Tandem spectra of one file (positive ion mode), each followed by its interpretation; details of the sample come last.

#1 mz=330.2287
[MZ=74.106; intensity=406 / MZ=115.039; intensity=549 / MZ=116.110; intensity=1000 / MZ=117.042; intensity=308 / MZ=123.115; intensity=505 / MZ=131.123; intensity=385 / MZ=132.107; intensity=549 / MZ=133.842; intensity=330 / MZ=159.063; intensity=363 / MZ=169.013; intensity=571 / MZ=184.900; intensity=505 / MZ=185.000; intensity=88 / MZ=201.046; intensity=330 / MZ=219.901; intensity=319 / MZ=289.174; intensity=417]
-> Composition C17H32NO5+; not identified further. A better scan would help confirm this. Much of the strong signal is not assigned to this ion. Retention time: 187 s.

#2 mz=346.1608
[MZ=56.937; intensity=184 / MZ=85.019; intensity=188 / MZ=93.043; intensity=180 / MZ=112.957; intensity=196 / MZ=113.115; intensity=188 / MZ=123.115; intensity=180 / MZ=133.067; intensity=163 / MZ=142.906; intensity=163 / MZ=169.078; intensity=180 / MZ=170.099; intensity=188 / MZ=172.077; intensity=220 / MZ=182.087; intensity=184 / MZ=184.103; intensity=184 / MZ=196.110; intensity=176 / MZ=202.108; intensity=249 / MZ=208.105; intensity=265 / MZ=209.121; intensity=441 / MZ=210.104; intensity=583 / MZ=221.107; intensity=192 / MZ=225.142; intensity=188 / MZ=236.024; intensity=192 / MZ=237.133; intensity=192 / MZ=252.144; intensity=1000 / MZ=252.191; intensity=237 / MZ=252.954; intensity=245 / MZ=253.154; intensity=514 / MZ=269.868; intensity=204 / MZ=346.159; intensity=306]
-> [M+H]+ of C18H23N3O2S; best candidate, uncertain: CCS(=O)(=O)Nc1cccc(C(=C2CCCCC2)c2c[nH]cn2)c1. Confidence 0.60. Retention time: 232 s.
Assigned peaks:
  346.159 = precursor
  252.144 = C14H22NOS+ (loss of C4H2N2O)
  225.142 = C12H21N2S+
  221.107 = C15H13N2+
  170.099 = C9H16NS+
  169.078 = C8H13N2S+
  133.067 = C6H13OS+
  123.115 = C9H15+
  93.043 = C5H5N2+
Structure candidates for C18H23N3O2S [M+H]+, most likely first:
  0.60 CCS(=O)(=O)Nc1cccc(C(=C2CCCCC2)c2c[nH]cn2)c1
  0.40 something else

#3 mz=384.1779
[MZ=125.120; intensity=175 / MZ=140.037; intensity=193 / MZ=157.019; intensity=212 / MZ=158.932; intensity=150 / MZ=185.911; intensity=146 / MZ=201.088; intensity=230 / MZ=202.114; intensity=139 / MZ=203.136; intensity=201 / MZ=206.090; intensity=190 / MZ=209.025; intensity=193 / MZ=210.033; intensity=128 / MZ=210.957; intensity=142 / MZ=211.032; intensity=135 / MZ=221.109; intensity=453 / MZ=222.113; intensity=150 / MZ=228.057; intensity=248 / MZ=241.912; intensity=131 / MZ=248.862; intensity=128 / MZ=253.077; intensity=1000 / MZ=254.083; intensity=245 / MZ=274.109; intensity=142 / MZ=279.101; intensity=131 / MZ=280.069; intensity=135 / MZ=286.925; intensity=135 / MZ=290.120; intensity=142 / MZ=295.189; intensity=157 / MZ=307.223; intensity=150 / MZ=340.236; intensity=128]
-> [M+H]+ of C21H25N3O2S; best candidate, uncertain: Quetiapine, OCCOCCN1CCN(C2=Nc3ccccc3Sc3ccccc32)CC1. Likely class: Benzothiazepines. Confidence 0.58. Retention time: 226 s.
Assigned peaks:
  253.077 = C15H13N2S+
  228.057 = C12H10N3S+
  221.109 = C12H17N2S+
  211.032 = C12H7N2S+
  206.090 = C10H12N3O2+
Structure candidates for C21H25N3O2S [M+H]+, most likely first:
  0.58 Quetiapine, OCCOCCN1CCN(C2=Nc3ccccc3Sc3ccccc32)CC1
  0.42 something else

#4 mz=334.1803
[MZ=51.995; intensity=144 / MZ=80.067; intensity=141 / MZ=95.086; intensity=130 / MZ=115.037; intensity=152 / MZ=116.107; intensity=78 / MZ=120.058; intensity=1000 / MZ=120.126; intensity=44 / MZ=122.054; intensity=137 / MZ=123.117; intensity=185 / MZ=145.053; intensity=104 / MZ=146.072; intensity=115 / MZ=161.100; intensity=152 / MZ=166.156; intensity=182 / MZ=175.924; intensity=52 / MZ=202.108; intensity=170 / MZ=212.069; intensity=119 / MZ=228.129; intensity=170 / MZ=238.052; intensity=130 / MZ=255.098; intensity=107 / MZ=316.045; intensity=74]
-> [M+Na]+ of C20H25NO2; best candidate, uncertain: Adiphenine, CCN(CC)CCOC(=O)C(c1ccccc1)c1ccccc1. Another ion of the same compound would help confirm this. Confidence 0.51. Retention time: 193 s.
Assigned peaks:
  123.117 = C9H15+
  116.107 = C6H14NO+
  95.086 = C7H11+

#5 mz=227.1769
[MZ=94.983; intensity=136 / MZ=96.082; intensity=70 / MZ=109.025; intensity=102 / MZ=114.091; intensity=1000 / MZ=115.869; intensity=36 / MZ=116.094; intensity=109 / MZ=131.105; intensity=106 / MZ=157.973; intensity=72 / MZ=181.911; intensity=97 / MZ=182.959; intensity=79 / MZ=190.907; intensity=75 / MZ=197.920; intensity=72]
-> Best ion formula, uncertain: C12H23N2O2+. A better scan would help confirm this. Confidence 0.90. Retention time: 156 s.
Assigned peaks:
  131.105 = C7H15O2+ (loss of C5H8N2)
  114.091 = C6H12NO+
  96.082 = C6H10N+

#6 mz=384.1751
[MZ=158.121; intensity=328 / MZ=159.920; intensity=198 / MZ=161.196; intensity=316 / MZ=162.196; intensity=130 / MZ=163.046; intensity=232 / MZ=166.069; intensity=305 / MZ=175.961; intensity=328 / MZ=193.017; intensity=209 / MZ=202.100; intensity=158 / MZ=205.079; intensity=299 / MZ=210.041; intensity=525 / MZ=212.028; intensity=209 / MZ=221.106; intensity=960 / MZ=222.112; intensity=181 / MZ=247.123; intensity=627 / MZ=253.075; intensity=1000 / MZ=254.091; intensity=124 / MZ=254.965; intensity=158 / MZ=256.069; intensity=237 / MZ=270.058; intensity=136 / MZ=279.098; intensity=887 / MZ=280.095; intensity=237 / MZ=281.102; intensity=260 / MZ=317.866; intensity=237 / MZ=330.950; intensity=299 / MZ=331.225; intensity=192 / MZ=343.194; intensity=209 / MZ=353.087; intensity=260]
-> Composition C21H26N3O2S+; not identified further. Likely class: Benzothiazepines. Confidence 1.00. Retention time: 222 s.
Assigned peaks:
  270.058 = C15H12NO2S+
  254.091 = C14H12N3O2+
  221.106 = C15H13N2+
  212.028 = C11H6N3S+
  205.079 = C11H13N2S+
  202.100 = C8H16N3OS+
  166.069 = C9H12NS+

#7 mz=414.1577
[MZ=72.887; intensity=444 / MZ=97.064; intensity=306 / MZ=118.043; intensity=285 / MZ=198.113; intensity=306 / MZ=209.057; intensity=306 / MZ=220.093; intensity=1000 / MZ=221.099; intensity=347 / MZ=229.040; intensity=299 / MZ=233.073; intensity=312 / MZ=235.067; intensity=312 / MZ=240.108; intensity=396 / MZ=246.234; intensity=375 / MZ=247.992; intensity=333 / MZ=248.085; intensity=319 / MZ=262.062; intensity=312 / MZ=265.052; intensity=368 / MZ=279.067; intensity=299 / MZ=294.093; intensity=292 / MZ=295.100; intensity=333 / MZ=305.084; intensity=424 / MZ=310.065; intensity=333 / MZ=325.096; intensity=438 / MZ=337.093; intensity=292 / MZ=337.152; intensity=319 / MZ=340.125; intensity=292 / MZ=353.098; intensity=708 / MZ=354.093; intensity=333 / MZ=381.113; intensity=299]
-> [M+H]+ of C22H23NO7; best candidate, uncertain: Noscapine, COc1ccc2c(c1OC)C(=O)OC2C1c2c(cc3c(c2OC)OCO3)CCN1C. Confidence 0.58. Retention time: 215 s.
Assigned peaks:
  354.093 = C19H16NO6+ (loss of C3H8O)
  353.098 = C20H17O6+ (loss of C2H7NO)
  294.093 = C21H12NO+
  221.099 = C9H17O6+
  209.057 = C14H9O2+
  198.113 = C10H16NO3+
  97.064 = C6H9O+
Structure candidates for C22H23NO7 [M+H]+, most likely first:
  0.58 Noscapine, COc1ccc2c(c1OC)C(=O)OC2C1c2c(cc3c(c2OC)OCO3)CCN1C
  0.12 COc1ccc2c(c1OC)C(C1c3c(cc4c(c3OC)OCO4)CCN1C)OC2=O
  0.30 something else

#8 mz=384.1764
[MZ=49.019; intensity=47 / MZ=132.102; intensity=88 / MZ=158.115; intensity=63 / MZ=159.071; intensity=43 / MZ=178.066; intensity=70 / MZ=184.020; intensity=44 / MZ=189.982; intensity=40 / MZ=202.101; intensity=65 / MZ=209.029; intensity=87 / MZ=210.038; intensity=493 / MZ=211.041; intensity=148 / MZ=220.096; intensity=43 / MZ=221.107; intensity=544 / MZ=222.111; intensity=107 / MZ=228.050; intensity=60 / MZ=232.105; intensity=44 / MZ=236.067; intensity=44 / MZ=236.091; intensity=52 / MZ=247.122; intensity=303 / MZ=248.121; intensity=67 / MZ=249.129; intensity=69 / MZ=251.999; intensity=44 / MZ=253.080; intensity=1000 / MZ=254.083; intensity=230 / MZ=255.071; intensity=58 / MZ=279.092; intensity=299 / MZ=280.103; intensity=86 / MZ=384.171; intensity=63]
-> Likely Quetiapine, OCCOCCN1CCN(C2=Nc3ccccc3Sc3ccccc32)CC1 (C21H25N3O2S, [M+H]+). Likely class: Benzothiazepines. Confidence 0.88. Retention time: 225 s.
Assigned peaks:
  384.171 = precursor
  279.092 = C17H15N2S+
  253.080 = C15H13N2S+
  248.121 = C13H18N3S+
  247.122 = C17H15N2+
  232.105 = C12H14N3O2+
  221.107 = C15H13N2+
  210.038 = C13H8NS+
  202.101 = C8H16N3OS+
  184.020 = C11H6NS+
  132.102 = C6H14NO2+
Structure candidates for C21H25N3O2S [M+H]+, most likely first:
  0.88 Quetiapine, OCCOCCN1CCN(C2=Nc3ccccc3Sc3ccccc32)CC1
  0.12 something else

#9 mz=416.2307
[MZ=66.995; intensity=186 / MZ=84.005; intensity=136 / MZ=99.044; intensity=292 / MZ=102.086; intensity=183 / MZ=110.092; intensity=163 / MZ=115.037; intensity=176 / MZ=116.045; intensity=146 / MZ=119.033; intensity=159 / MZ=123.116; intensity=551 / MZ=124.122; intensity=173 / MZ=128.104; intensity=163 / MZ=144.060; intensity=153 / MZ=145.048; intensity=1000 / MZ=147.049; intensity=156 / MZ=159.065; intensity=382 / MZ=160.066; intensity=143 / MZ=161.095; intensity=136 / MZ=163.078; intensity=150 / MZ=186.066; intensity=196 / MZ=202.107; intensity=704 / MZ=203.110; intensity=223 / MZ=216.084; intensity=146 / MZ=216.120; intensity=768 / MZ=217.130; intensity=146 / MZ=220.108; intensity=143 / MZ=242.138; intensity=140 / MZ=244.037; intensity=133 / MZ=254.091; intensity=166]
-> Ion C20H34NO8+, likely [M+H]+ of C20H33NO8; structure open. A better scan would help confirm this. Confidence 0.89. Retention time: 191 s.
Assigned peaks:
  242.138 = C12H20NO4+
  216.084 = C9H14NO5+
  202.107 = C9H16NO4+
  161.095 = C11H13O+
  159.065 = C7H11O4+
  145.048 = C6H9O4+
  123.116 = C9H15+
  119.033 = C4H7O4+
  115.037 = C5H7O3+
  99.044 = C5H7O2+
Structure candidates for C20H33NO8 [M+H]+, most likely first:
  0.14 COC(=O)CCC(=O)OCCN1C(C)(C)CC(OC(=O)CCC(=O)O)CC1(C)C (in silico)
  0.86 something else

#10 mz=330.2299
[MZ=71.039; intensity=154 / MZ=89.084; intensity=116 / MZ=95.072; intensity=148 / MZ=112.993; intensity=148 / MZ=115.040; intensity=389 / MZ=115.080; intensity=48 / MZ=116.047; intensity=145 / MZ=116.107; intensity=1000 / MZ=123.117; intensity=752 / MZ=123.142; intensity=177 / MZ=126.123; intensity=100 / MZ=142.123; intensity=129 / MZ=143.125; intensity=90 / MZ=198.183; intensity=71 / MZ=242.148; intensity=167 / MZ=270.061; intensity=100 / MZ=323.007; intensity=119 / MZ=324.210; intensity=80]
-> Ion C17H32NO5+, likely [M+H]+ of C17H31NO5; structure open. A better scan would help confirm this. Confidence 0.81. Retention time: 188 s.
Assigned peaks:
  198.183 = C12H24NO+
  142.123 = C8H16NO+
  123.117 = C9H15+
  116.107 = C6H14NO+
  115.040 = C5H7O3+

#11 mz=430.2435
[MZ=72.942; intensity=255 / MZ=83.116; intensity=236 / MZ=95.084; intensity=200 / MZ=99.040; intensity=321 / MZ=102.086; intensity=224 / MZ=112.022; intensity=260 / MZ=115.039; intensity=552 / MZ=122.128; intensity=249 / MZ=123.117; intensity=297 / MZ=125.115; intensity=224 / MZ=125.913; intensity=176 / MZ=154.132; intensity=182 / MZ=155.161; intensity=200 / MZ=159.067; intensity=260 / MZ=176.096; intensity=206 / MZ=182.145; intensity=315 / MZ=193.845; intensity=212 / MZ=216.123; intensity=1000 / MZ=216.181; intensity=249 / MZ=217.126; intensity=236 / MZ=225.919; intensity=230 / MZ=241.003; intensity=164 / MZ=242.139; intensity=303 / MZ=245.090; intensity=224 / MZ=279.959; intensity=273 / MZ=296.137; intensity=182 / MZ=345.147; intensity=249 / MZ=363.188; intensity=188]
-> Best ion formula, uncertain: C21H36NO8+. Much of the strong signal is not assigned to this ion. Retention time: 204 s.

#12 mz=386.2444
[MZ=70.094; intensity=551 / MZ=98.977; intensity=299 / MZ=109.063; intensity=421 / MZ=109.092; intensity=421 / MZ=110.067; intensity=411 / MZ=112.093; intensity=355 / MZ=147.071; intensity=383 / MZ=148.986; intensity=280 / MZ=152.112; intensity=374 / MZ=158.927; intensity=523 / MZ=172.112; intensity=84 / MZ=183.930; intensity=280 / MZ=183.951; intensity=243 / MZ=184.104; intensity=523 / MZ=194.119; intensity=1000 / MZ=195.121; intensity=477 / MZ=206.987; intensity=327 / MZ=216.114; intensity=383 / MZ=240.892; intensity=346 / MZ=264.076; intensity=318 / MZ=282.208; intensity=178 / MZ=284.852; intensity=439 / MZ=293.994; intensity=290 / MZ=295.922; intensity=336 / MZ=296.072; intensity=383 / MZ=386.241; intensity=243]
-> Likely COc1ccccc1N1CCN(CCN2C(=O)CC3(CCCC3)CC2=O)CC1 (C22H31N3O3, [M+H]+). Much of the strong signal is not assigned to this ion. Retention time: 236 s.

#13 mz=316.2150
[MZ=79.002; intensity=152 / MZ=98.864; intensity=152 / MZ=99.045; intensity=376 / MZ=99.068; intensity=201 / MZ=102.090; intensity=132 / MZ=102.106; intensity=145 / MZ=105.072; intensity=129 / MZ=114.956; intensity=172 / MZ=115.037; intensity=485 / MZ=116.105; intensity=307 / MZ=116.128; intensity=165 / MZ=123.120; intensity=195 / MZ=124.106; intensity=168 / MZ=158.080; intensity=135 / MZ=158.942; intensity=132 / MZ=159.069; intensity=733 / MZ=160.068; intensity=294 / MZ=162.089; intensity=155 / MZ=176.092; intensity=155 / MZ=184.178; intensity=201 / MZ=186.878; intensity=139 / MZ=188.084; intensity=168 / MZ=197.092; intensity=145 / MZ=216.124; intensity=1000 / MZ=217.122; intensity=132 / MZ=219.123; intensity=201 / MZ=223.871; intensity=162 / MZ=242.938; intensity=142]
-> Best ion formula, uncertain: C16H30NO5+. A better scan would help confirm this. Much of the strong signal is not assigned to this ion. Retention time: 173 s.

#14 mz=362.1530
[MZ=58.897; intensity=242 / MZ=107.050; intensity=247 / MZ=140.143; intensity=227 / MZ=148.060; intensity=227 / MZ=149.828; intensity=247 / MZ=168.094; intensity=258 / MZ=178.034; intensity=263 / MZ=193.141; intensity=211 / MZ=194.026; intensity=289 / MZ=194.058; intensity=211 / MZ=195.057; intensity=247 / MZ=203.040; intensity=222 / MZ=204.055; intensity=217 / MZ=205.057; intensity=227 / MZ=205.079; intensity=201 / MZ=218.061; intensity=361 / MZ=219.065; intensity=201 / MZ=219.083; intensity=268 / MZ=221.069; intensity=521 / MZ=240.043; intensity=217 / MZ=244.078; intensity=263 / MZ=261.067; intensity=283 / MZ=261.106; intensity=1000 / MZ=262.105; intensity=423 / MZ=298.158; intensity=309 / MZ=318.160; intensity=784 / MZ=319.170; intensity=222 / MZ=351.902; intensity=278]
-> Best ion formula, uncertain: C18H21FN3O4+. Likely class: Quinolines and derivatives. Confidence 0.89. Retention time: 190 s.
Assigned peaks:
  318.160 = C17H21FN3O2+ (loss of CO2)
  262.105 = C14H16NO4+
  261.067 = C13H10FN2O3+
  244.078 = C14H11FNO2+
  240.043 = C9H7FN3O4+
  221.069 = C11H10FN2O2+
  219.083 = C13H12FO2+
  219.065 = C12H11O4+
  204.055 = C10H7FN3O+
  195.057 = C9H8FN2O2+
  194.026 = C9H5FNO3+
  168.094 = C8H11FN3+
  148.060 = C5H10NO4+

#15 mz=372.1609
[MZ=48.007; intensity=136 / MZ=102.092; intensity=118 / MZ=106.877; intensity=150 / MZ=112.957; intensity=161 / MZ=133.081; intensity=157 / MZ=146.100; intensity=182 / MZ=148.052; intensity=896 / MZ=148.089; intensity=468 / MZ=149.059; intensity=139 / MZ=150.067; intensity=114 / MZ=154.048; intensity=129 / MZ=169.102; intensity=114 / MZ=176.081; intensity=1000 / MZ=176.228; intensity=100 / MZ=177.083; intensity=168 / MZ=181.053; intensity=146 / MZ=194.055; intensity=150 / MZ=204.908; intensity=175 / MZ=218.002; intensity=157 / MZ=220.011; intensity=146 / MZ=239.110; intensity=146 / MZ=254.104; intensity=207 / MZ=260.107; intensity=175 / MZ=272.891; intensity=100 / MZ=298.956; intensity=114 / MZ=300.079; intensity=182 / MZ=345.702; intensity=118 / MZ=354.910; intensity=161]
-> [M+H]+ of C19H22ClN5O; best candidate, uncertain: Trazodone, O=c1n(CCCN2CCN(c3cccc(Cl)c3)CC2)nc2ccccn12. Likely class: Diazinanes. Confidence 0.58. Retention time: 223 s.
Assigned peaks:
  181.053 = C9H10ClN2+
  169.102 = C13H13+
  149.059 = C4H10ClN4+
  148.089 = C7H15ClN+
  102.092 = C5H12NO+
Structure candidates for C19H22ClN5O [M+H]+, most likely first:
  0.58 Trazodone, O=c1n(CCCN2CCN(c3cccc(Cl)c3)CC2)nc2ccccn12
  0.06 O=c1n(CCCN2CCN(c3ccc(Cl)cc3)CC2)nc2ccccn12
  0.36 something else

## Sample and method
Mass spectrometer: maXis
Study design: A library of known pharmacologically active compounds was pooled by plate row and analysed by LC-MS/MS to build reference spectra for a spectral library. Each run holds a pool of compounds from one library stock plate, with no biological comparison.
Dose: 10 µM
Run type: standard
Extract: methanol
Title: NIH Pharmacologically Active Library
